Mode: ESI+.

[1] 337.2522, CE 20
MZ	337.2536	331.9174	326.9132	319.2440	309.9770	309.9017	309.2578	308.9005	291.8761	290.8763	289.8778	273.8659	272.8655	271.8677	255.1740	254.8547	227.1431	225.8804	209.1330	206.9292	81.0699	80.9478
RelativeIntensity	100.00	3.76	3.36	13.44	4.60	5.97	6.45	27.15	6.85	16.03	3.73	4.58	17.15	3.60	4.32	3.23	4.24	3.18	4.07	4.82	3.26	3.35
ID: Mass differences fit CO to 309.2578. Small ions: 81.0699 C6H9+.

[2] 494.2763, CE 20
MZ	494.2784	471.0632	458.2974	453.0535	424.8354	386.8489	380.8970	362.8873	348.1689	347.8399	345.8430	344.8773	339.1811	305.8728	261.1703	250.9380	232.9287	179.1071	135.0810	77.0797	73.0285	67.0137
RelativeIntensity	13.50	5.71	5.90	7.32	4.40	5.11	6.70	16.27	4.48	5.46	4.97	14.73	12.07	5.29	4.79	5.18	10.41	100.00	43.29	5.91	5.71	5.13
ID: Small ions: 135.0810 C9H11O+, 73.0285 C3H5O2+. Ranked ion formulas (unconfirmed): C26H40NO8+, score 0.14.

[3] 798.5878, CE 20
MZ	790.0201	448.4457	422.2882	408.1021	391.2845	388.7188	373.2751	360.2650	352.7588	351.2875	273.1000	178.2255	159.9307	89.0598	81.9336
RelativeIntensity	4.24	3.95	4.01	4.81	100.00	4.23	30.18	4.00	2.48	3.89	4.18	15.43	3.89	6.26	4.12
ann	-	-	-	-	C24H39O4+	-	C24H37O3+	-	-	-	-	-	-	-	-
ID: Best ion formula, uncertain: C48H80NO8+. This ion alone may not settle the call.

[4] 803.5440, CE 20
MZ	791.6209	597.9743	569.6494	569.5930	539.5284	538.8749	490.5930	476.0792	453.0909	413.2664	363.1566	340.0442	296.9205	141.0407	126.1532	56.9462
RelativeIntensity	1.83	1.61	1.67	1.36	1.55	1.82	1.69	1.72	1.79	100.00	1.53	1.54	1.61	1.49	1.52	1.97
ann	-	-	-	-	-	-	-	-	-	C24H38NaO4+	-	-	-	-	-	-
ID: Best ion formula, uncertain: C48H76NaO8+.

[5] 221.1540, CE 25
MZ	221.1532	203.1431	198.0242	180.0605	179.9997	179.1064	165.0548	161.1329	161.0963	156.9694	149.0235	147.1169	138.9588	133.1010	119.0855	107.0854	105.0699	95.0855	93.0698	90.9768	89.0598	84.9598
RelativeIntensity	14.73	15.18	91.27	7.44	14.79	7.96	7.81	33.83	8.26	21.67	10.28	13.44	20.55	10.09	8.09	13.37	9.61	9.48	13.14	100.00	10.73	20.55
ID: Composition C14H21O2+; not identified further. Much of the strong signal is not assigned to this ion.

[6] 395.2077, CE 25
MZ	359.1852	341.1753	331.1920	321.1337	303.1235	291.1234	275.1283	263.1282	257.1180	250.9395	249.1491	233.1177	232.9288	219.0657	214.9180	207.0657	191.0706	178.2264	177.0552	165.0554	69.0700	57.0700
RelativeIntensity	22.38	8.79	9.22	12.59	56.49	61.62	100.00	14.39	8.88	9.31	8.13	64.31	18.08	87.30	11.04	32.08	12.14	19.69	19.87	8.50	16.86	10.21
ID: Likely calcium adduct ion: CaC15H35N2O7+.

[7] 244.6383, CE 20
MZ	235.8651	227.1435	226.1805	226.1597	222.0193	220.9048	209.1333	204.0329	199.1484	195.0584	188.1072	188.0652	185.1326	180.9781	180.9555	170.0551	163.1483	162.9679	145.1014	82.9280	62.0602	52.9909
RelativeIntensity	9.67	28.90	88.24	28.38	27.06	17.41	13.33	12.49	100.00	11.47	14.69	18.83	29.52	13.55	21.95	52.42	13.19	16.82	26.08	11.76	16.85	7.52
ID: Unassigned.

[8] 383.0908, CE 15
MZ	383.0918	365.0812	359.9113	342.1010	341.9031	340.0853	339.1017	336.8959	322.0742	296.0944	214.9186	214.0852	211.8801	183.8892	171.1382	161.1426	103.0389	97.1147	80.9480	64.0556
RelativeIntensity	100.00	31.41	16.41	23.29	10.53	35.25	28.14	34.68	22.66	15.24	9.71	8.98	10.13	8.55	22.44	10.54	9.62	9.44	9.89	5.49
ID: Mass differences fit H2O to 365.0812, HNCO to 340.0853, CO2 to 339.1017. Small ions: 171.1382 C10H19O2+, 103.0389 C4H7O3+.

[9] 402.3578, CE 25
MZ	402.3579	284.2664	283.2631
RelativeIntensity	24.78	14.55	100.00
ann	precursor	-	C18H35O2+
ID: Likely 2-hexadecanoyloxyethyl-bis(2-hydroxyethyl)-methylazanium, CCCCCCCCCCCCCCCC(=O)OCC[N+](C)(CCO)CCO or a close isomer (C23H48NO4, [M]+).
Structure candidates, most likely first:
  2-hexadecanoyloxyethyl-bis(2-hydroxyethyl)-methylazanium, CCCCCCCCCCCCCCCC(=O)OCC[N+](C)(CCO)CCO as [M]+ 0.70
  2-[2-[2-(methylamino)ethoxy]ethoxy]ethyl hexadecanoate, CCCCCCCCCCCCCCCC(=O)OCCOCCOCCNC as [M+H]+ 0.05
  something else 0.25

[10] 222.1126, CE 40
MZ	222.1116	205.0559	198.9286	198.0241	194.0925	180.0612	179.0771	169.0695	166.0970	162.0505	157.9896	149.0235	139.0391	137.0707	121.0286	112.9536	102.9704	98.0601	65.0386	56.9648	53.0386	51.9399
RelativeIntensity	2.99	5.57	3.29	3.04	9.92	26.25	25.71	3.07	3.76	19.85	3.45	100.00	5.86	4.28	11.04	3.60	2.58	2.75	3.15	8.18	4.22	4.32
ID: Small ions: 139.0391 C7H7O3+. Ranked ion formulas (unconfirmed): C12H16NO3+, score 0.13.

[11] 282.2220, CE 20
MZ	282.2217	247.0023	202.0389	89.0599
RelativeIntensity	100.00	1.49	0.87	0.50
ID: Composition C20H28N+; not identified further. A better scan would help confirm this.

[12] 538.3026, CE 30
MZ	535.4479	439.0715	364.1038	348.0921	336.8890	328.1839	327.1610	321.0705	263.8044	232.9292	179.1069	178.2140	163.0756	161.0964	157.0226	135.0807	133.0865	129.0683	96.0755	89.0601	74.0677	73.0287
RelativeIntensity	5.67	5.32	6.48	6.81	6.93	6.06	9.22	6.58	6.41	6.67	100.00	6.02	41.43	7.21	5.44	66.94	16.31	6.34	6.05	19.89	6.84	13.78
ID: Small ions: 135.0807 C9H11O+, 133.0865 C6H13O3+, 89.0601 C4H9O2+, 73.0287 C3H5O2+. Possible markers: 133.0865 (polyethylene glycol unit), 89.0601 (polyethylene glycol unit). Ranked ion formulas (unconfirmed): C28H44NO9+, score 0.21.

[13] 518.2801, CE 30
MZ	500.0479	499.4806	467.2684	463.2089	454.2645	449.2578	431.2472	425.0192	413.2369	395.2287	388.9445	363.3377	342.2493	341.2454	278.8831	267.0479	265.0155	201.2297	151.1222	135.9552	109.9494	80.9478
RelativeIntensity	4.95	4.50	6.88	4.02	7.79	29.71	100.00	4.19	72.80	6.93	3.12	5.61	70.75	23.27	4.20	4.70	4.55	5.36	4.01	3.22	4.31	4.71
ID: Composition C27H42NaO8+; not identified further. The selected precursor is its M+1 isotope peak.

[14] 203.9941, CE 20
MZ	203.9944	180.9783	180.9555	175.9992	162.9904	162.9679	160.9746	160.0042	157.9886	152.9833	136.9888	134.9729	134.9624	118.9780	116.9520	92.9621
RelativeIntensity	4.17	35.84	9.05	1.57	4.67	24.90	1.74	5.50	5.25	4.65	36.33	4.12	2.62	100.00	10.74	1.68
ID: Likely inorganic or metal-containing ion.

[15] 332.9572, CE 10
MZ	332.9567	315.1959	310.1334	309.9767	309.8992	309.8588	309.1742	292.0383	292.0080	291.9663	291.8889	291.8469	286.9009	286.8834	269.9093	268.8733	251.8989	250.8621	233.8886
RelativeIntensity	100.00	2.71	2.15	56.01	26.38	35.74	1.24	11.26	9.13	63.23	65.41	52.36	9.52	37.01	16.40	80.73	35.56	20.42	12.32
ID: Likely inorganic or metal-containing ion.

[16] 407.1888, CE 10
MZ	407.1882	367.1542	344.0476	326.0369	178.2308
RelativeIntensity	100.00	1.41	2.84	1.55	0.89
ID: Best ion formula, uncertain: C25H28ClN2O+.

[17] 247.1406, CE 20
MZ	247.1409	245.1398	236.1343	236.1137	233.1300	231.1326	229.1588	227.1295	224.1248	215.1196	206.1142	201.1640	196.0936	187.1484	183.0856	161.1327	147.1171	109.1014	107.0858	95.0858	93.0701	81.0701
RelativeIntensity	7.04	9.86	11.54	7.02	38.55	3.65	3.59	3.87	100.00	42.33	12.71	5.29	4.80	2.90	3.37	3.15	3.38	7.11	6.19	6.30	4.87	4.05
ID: Small ions: 109.1014 C8H13+, 107.0858 C8H11+, 95.0858 C7H11+.

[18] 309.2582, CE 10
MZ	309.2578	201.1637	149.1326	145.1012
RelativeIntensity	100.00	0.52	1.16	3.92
ann	precursor	C15H21+	C11H17+	C11H13+
ID: Best ion formula, uncertain: C23H33+.

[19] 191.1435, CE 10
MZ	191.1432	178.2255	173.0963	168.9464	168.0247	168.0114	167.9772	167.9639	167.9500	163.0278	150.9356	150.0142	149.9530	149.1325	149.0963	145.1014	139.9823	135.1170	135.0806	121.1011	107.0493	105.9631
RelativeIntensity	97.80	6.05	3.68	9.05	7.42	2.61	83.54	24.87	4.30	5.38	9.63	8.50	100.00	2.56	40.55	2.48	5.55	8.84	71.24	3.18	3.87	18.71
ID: Best ion formula, uncertain: C13H19O+. The call may need more than this one scan.

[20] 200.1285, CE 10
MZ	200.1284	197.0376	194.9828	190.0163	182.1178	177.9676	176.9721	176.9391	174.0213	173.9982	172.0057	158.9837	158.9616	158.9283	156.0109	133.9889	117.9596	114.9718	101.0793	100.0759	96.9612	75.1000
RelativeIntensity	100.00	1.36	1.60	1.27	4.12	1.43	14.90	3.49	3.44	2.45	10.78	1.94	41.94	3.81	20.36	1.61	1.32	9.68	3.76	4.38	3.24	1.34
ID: Best ion formula, uncertain: C10H18NO3+.

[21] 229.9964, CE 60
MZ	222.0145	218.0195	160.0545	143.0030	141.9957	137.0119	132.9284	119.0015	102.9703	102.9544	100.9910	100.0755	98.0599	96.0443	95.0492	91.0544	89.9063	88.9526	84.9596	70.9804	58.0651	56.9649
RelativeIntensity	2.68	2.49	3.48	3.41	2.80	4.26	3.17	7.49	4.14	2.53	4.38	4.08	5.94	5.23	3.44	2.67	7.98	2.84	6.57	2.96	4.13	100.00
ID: Likely inorganic or metal-containing ion.

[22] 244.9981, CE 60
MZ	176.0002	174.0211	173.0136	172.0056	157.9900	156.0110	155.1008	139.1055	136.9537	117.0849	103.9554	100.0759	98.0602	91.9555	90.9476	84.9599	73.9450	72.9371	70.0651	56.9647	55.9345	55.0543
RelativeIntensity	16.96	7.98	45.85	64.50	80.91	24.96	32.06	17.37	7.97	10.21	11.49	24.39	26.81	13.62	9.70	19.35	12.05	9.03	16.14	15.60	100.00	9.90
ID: Likely iron adduct ion: FeC7H11NO5+.

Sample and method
Source given for the study: Homo sapiens
Title: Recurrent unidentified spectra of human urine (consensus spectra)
